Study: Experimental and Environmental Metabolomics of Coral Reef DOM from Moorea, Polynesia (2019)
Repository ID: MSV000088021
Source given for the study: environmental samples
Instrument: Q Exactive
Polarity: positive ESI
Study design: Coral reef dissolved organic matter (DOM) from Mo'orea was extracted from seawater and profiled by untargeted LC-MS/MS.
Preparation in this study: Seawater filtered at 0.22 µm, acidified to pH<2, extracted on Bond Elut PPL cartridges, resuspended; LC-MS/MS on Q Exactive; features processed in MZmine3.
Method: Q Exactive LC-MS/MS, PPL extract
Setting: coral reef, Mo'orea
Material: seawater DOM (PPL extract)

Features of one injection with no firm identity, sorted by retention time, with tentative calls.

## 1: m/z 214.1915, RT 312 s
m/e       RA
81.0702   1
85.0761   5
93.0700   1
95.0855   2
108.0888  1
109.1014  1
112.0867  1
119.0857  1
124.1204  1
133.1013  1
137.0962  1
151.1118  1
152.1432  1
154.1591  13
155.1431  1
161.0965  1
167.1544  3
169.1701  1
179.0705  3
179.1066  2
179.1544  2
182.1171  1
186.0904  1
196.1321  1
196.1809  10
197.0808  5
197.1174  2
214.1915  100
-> C11H24N3O+; most likely C11H23N3O as [M+H]+. No structure assigned.
Annotated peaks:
- 81.0702: C6H9+
- 85.0761: C4H9N2+
- 93.0700: C7H9+
- 95.0855: C7H11+
- 109.1014: C8H13+
- 112.0867: C5H10N3+
- 152.1432: C10H18N+ loss of CH6N2O
- 154.1591: C10H20N+ loss of CH4N2O
- 155.1431: C10H19O+ loss of CH5N3
- 167.1544: C10H19N2+ loss of CH5NO
- 169.1701: C10H21N2+ loss of CH3NO
- 179.1544: C11H19N2+ loss of H2O + NH3
- 196.1809: C11H22N3+ loss of H2O
- 214.1915: precursor

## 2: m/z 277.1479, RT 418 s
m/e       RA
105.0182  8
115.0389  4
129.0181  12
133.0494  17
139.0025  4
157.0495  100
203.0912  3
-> C12H22NO6+; most likely C12H18O6 as [M+NH4]+. No structure assigned. What was isolated is the M+1 isotope of that ion.

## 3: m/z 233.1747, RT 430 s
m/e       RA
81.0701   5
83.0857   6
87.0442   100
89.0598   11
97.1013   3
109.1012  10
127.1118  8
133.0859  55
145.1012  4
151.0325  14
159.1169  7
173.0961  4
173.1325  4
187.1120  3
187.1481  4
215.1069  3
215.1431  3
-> C12H25O4+; most likely C12H24O4 as [M+H]+. No structure assigned.
Annotated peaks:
- 81.0701: C6H9+
- 83.0857: C6H11+
- 87.0442: C4H7O2+
- 89.0598: C4H9O2+
- 109.1012: C8H13+
- 127.1118: C8H15O+
- 133.0859: C6H13O3+
- 145.1012: C11H13+ loss of CH12O4
